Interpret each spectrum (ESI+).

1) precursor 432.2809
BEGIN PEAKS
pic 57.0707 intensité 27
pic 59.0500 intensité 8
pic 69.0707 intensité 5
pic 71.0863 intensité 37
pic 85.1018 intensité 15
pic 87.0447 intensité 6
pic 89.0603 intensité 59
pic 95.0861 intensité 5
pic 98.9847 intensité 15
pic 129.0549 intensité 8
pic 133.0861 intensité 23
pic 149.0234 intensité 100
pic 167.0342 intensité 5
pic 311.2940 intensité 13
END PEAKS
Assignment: Fragments with one fitting formula: 129.0549 C6H9O3+, 89.0603 C4H9O2+, 87.0447 C4H7O2+, 85.1018 C6H13+, 71.0863 C5H11+. Often a marker: 89.0603 (polyethylene glycol unit); isomers are possible. Formula: undetermined. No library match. Elutes at 3598 s.

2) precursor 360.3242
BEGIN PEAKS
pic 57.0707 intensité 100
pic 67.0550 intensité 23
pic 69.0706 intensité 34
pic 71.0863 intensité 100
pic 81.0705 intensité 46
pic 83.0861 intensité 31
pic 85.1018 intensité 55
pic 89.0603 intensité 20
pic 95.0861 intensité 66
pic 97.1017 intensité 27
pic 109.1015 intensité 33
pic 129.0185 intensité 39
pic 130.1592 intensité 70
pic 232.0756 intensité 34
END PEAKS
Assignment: Fragments with one fitting formula: 130.1592 C8H20N+, 95.0861 C7H11+, 85.1018 C6H13+, 71.0863 C5H11+, 57.0707 C4H9+. Formula: undetermined. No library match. Elutes at 3598 s.

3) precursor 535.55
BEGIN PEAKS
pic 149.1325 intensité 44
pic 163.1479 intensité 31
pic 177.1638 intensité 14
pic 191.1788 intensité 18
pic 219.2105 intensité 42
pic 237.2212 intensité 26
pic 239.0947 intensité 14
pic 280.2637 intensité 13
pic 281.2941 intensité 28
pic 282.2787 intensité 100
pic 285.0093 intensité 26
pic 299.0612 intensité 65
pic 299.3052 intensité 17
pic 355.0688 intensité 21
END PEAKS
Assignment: Fragments with one fitting formula: 149.1325 C11H17+. Formula: undetermined. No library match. Elutes at 3599 s.

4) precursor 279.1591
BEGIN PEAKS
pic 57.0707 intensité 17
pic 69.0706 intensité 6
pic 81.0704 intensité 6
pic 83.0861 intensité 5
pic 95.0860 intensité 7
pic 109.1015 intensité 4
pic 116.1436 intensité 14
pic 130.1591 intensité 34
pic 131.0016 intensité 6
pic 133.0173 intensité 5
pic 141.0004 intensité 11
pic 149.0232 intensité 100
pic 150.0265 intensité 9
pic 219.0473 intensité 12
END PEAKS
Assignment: Fragments with one fitting formula: 130.1591 C8H20N+, 116.1436 C7H18N+, 95.0860 C7H11+, 81.0704 C6H9+, 57.0707 C4H9+. Formula: undetermined. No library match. Elutes at 3600 s.

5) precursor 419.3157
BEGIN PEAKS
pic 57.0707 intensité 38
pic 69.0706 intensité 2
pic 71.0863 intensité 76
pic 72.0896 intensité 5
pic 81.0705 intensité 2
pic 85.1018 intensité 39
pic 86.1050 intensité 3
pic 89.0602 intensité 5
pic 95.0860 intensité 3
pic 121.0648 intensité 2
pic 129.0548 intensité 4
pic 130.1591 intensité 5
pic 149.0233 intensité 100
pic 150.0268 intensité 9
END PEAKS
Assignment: Fragments with one fitting formula: 130.1591 C8H20N+, 89.0602 C4H9O2+, 85.1018 C6H13+, 71.0863 C5H11+, 57.0707 C4H9+. Formula: undetermined. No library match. Elutes at 3601 s.

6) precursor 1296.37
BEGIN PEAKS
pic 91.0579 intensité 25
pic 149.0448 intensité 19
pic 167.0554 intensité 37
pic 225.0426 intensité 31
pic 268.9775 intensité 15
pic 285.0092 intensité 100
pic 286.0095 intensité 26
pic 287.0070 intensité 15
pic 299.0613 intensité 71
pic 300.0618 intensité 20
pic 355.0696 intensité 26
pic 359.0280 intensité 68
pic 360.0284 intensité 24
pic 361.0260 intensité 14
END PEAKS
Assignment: Likely siloxane background ion. Elutes at 3601 s.

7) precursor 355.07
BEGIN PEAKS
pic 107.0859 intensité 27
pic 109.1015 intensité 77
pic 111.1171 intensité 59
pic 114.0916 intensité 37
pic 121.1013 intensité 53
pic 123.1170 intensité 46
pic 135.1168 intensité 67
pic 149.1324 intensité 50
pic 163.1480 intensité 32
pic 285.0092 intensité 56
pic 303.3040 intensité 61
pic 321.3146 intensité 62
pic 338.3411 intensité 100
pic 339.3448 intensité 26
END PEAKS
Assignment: Likely siloxane background ion. A better scan would help confirm this. Elutes at 3602 s.

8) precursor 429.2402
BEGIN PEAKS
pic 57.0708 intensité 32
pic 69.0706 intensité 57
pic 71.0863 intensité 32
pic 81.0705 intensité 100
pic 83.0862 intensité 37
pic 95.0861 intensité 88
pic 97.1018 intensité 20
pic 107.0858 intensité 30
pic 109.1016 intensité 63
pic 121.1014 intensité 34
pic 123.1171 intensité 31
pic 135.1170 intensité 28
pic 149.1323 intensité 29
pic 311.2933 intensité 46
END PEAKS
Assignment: Fragments with one fitting formula: 109.1016 C8H13+, 95.0861 C7H11+, 83.0862 C6H11+, 81.0705 C6H9+, 69.0706 C5H9+. Formula: undetermined. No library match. Elutes at 3603 s.

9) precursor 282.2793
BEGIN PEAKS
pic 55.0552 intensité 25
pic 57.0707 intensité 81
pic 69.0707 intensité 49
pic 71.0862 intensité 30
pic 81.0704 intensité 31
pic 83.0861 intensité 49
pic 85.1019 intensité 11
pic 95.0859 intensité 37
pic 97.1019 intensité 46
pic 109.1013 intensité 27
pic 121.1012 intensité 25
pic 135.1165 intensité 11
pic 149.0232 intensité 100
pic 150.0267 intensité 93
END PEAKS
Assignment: Fragments with one fitting formula: 97.1019 C7H13+, 95.0859 C7H11+, 83.0861 C6H11+, 69.0707 C5H9+, 57.0707 C4H9+. Formula: undetermined. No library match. Elutes at 3603 s.

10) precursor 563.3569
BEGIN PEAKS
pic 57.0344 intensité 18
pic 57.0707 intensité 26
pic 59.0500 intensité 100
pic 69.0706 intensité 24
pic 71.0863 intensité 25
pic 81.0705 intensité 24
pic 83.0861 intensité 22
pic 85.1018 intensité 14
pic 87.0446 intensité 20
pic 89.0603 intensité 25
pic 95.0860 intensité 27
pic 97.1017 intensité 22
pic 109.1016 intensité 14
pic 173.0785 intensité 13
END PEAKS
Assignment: Fragments with one fitting formula: 95.0860 C7H11+, 89.0603 C4H9O2+, 71.0863 C5H11+, 59.0500 C3H7O+, 57.0707 C4H9+. Often a marker: 89.0603 (polyethylene glycol unit); isomers are possible. Formula: undetermined. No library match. Elutes at 3603 s.

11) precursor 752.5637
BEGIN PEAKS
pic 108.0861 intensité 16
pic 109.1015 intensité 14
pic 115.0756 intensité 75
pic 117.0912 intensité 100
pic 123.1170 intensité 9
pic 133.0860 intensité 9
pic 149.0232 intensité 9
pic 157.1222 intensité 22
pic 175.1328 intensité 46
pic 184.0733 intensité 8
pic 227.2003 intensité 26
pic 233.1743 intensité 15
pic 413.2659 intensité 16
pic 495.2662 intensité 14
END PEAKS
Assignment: Fragments with one fitting formula: 123.1170 C9H15+, 117.0912 C6H13O2+, 115.0756 C6H11O2+, 109.1015 C8H13+. Formula: undetermined. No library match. Elutes at 3604 s.

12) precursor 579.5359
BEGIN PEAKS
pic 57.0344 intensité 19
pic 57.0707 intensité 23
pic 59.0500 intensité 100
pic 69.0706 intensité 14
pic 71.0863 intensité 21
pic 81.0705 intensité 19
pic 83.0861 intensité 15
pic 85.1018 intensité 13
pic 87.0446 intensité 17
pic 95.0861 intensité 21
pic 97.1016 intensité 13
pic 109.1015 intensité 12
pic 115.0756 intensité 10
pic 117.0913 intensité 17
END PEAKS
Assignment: Fragments with one fitting formula: 95.0861 C7H11+, 81.0705 C6H9+, 71.0863 C5H11+, 59.0500 C3H7O+, 57.0707 C4H9+. Formula: undetermined. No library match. Elutes at 3605 s.

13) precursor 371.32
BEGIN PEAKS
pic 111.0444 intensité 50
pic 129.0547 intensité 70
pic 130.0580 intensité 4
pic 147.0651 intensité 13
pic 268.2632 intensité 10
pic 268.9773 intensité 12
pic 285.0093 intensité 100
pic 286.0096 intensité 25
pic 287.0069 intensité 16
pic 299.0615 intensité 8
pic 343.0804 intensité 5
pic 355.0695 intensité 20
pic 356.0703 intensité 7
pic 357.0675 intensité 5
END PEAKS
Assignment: Likely siloxane background ion. A better scan would help confirm this. Elutes at 3606 s.

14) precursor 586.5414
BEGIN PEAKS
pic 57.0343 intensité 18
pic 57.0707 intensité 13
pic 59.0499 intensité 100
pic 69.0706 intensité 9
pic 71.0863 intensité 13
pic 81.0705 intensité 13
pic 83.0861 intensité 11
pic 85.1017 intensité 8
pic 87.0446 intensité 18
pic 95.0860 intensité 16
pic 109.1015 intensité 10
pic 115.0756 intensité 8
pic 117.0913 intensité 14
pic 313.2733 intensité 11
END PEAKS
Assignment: Fragments with one fitting formula: 117.0913 C6H13O2+, 95.0860 C7H11+, 87.0446 C4H7O2+, 59.0499 C3H7O+, 57.0343 C3H5O+. Formula: undetermined. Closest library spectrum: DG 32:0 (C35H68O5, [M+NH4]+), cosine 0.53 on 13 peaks; too weak to name it. Elutes at 3607 s.

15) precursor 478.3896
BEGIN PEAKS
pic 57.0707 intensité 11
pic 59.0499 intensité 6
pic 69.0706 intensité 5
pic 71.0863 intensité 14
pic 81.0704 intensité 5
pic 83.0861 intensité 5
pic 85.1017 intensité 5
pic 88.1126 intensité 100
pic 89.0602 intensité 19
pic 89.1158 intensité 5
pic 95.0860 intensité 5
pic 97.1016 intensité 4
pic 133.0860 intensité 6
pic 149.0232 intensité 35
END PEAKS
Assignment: Fragments with one fitting formula: 89.0602 C4H9O2+, 88.1126 C5H14N+, 71.0863 C5H11+, 59.0499 C3H7O+, 57.0707 C4H9+. Often a marker: 89.0602 (polyethylene glycol unit); isomers are possible. Formula: undetermined. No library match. Elutes at 3608 s.

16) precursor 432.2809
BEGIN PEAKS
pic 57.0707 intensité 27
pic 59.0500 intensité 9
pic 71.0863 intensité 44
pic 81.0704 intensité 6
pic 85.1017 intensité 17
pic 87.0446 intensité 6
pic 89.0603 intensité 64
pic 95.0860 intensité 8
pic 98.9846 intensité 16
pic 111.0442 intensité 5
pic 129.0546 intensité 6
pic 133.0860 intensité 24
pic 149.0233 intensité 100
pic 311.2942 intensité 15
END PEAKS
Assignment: Fragments with one fitting formula: 89.0603 C4H9O2+, 85.1017 C6H13+, 71.0863 C5H11+, 59.0500 C3H7O+, 57.0707 C4H9+. Often a marker: 89.0603 (polyethylene glycol unit); isomers are possible. Formula: undetermined. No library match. Elutes at 3609 s.

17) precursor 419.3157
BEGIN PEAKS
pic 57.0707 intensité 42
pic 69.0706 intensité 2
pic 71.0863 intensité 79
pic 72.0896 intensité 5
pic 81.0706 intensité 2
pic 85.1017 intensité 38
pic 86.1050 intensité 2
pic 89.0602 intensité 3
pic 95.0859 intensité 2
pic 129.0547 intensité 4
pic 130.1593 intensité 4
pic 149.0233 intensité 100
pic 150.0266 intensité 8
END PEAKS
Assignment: Fragments with one fitting formula: 85.1017 C6H13+, 71.0863 C5H11+, 57.0707 C4H9+. Formula: undetermined. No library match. Elutes at 3612 s.

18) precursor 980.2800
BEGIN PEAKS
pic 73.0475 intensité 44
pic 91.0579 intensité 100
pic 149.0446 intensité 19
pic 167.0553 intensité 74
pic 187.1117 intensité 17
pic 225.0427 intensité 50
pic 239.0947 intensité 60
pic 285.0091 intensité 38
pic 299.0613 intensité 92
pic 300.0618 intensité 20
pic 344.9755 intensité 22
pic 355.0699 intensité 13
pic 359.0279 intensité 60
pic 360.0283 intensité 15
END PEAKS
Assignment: Likely siloxane background ion. Elutes at 3612 s.

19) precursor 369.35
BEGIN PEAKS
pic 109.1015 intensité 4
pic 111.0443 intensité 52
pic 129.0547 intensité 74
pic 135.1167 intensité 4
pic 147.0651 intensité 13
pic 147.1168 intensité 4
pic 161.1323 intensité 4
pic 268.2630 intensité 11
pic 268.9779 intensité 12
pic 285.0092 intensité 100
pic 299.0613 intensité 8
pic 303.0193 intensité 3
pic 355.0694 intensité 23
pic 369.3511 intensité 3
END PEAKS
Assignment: Likely siloxane background ion. Elutes at 3614 s.

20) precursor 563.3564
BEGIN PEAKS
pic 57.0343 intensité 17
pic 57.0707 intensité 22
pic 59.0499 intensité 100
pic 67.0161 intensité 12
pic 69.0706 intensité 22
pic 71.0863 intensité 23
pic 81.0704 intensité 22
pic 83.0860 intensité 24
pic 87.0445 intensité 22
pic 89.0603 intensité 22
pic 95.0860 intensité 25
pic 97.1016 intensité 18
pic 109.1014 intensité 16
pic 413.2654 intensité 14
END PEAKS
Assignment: Fragments with one fitting formula: 95.0860 C7H11+, 83.0860 C6H11+, 71.0863 C5H11+, 59.0499 C3H7O+, 57.0707 C4H9+. Formula: undetermined. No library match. Elutes at 3615 s.

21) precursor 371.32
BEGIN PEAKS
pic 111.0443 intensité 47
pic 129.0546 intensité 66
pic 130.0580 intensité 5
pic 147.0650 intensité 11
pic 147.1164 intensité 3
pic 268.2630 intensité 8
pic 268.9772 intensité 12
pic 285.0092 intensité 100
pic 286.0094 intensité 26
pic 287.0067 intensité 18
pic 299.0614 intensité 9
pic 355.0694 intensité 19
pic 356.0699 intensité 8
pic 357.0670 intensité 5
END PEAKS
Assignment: Likely siloxane background ion. A better scan would help confirm this. Elutes at 3617 s.

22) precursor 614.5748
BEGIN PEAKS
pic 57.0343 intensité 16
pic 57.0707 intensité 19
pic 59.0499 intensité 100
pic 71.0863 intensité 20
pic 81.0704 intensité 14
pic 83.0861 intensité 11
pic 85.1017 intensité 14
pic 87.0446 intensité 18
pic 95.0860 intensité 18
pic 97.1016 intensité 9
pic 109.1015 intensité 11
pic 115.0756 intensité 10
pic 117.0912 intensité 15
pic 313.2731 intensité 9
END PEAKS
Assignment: Fragments with one fitting formula: 95.0860 C7H11+, 87.0446 C4H7O2+, 71.0863 C5H11+, 59.0499 C3H7O+, 57.0707 C4H9+. Formula: undetermined. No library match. Elutes at 3618 s.

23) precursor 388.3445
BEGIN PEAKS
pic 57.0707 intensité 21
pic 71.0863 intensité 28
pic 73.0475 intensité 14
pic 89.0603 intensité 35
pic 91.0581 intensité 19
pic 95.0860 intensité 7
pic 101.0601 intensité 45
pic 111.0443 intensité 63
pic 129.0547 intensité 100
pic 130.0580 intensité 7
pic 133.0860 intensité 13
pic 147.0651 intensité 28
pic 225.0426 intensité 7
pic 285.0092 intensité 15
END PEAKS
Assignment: Fragments with one fitting formula: 129.0547 C6H9O3+, 111.0443 C6H7O2+, 101.0601 C5H9O2+, 89.0603 C4H9O2+, 71.0863 C5H11+. Often a marker: 89.0603 (polyethylene glycol unit); isomers are possible. Formula: undetermined. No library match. Elutes at 3618 s.

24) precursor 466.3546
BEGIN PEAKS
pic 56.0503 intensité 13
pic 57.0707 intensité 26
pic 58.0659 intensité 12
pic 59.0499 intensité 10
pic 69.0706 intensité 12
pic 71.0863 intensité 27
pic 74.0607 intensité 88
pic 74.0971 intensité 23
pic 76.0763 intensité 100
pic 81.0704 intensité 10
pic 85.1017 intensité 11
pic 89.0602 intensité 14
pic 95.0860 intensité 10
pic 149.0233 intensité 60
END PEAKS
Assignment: Fragments with one fitting formula: 76.0763 C3H10NO+, 74.0971 C4H12N+, 74.0607 C3H8NO+, 71.0863 C5H11+, 57.0707 C4H9+. Formula: undetermined. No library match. Elutes at 3618 s.

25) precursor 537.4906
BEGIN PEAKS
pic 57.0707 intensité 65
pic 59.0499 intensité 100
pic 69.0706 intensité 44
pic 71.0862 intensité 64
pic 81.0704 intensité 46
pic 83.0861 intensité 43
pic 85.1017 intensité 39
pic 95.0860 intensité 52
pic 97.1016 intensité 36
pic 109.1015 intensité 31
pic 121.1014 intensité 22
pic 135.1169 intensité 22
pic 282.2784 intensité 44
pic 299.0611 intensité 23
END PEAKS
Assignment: Fragments with one fitting formula: 95.0860 C7H11+, 81.0704 C6H9+, 71.0862 C5H11+, 59.0499 C3H7O+, 57.0707 C4H9+. Formula: undetermined. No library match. Elutes at 3618 s.

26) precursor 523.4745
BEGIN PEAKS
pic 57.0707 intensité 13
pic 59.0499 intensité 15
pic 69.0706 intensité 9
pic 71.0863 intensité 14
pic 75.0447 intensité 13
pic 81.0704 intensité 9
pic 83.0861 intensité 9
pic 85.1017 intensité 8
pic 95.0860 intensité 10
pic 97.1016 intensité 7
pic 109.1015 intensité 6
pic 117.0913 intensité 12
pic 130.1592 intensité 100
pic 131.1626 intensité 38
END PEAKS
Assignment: Fragments with one fitting formula: 130.1592 C8H20N+, 75.0447 C3H7O2+, 71.0863 C5H11+, 59.0499 C3H7O+, 57.0707 C4H9+. Formula: undetermined. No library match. Elutes at 3619 s.

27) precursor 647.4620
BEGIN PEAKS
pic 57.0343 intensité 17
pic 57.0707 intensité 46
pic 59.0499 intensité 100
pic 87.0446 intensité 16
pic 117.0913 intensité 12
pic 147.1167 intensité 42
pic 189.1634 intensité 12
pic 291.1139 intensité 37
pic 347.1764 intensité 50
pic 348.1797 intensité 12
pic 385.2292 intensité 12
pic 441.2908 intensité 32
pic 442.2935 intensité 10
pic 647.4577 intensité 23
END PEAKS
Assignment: Fragments with one fitting formula: 117.0913 C6H13O2+, 87.0446 C4H7O2+, 59.0499 C3H7O+, 57.0707 C4H9+, 57.0343 C3H5O+. Formula: undetermined. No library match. Elutes at 3619 s.

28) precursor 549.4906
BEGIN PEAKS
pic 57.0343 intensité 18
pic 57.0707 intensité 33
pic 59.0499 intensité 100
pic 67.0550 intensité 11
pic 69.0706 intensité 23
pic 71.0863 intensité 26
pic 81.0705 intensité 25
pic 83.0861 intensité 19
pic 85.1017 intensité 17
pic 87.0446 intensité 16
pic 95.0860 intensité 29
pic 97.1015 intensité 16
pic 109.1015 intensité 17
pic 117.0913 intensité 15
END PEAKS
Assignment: Fragments with one fitting formula: 95.0860 C7H11+, 81.0705 C6H9+, 71.0863 C5H11+, 59.0499 C3H7O+, 57.0707 C4H9+. Formula: undetermined. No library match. Elutes at 3619 s.

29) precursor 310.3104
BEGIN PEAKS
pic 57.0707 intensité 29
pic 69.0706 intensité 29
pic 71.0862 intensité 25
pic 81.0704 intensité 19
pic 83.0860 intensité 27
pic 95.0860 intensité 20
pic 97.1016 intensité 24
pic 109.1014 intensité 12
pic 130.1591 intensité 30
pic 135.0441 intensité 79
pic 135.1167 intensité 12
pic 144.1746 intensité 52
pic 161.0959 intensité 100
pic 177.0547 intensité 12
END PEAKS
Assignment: Fragments with one fitting formula: 130.1591 C8H20N+, 83.0860 C6H11+, 71.0862 C5H11+, 69.0706 C5H9+, 57.0707 C4H9+. Formula: undetermined. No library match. Elutes at 3620 s.

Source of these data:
Sample origin: Theonella swinhoei
Acquired on: Q Exactive
Preparation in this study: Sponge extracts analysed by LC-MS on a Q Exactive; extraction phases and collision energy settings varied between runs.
Dataset: Theonella swinhoei (white chemotype)
